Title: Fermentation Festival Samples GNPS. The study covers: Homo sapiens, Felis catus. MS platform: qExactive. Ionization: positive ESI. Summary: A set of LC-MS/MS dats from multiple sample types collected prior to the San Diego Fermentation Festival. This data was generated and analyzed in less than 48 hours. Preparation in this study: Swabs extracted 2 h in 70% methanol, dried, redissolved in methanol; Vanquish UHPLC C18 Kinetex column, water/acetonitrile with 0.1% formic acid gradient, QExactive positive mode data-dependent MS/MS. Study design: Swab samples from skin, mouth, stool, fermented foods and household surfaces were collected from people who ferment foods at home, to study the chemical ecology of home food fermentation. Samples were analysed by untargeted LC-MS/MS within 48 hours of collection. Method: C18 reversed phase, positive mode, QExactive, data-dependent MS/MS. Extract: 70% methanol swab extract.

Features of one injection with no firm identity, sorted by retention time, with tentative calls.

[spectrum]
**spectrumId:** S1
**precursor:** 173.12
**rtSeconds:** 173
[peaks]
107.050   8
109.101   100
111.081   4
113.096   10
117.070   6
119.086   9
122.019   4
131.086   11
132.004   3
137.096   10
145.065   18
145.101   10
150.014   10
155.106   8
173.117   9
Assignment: Low-mass fragments fit 145.101 C11H13+, 131.086 C10H11+, 119.086 C9H11+, 117.070 C9H9+.

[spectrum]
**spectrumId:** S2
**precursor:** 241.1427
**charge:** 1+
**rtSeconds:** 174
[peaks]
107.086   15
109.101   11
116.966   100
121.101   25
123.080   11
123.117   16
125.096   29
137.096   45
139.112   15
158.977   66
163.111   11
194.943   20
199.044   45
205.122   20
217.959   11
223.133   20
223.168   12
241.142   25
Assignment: Low-mass fragments fit 139.112 C9H15O+, 137.096 C9H13O+, 125.096 C8H13O+, 123.117 C9H15+, 123.080 C8H11O+, 109.101 C8H13+, 107.086 C8H11+.

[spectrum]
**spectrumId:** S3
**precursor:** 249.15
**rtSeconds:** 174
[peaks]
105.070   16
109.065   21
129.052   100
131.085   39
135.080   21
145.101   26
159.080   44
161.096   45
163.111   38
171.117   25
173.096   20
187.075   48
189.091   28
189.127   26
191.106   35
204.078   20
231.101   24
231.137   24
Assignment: Low-mass fragments fit 171.117 C13H15+, 145.101 C11H13+, 135.080 C9H11O+, 131.085 C10H11+, 109.065 C7H9O+, 105.070 C8H9+.

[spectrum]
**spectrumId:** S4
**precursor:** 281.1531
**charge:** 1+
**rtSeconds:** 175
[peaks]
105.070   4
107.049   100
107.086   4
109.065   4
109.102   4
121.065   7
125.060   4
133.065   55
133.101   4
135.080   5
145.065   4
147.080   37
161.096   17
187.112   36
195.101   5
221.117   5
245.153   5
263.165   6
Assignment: Low-mass fragments fit 121.065 C8H9O+, 107.049 C7H7O+.

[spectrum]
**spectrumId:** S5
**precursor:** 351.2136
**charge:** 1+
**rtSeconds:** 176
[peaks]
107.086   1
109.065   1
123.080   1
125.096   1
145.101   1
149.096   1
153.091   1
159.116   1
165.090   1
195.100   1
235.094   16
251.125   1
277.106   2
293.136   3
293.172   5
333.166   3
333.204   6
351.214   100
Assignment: Low-mass fragments fit 159.116 C12H15+, 145.101 C11H13+, 125.096 C8H13O+, 123.080 C8H11O+, 109.065 C7H9O+, 107.086 C8H11+.

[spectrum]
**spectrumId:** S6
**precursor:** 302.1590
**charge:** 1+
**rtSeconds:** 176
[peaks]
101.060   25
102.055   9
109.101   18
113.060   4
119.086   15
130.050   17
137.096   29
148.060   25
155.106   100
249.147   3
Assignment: Low-mass fragments fit 155.106 C9H15O2+, 137.096 C9H13O+, 130.050 C5H8NO3+, 119.086 C9H11+, 109.101 C8H13+, 102.055 C4H8NO2+, 101.060 C5H9O2+.

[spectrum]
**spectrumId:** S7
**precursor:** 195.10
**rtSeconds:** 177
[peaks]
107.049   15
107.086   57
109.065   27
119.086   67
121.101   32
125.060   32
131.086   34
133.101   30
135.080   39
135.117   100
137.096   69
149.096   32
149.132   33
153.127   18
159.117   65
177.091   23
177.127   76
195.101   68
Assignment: Low-mass fragments fit 149.096 C10H13O+, 137.096 C9H13O+, 135.117 C10H15+, 135.080 C9H11O+, 133.101 C10H13+, 131.086 C10H11+, 125.060 C7H9O2+, 119.086 C9H11+, 109.065 C7H9O+, 107.086 C8H11+, 107.049 C7H7O+.

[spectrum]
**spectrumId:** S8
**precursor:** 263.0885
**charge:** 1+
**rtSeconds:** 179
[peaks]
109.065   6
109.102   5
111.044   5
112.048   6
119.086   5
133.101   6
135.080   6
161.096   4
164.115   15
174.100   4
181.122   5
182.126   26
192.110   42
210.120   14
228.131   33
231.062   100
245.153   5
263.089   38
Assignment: Low-mass fragments fit 135.080 C9H11O+, 133.101 C10H13+, 111.044 C6H7O2+, 109.065 C7H9O+.
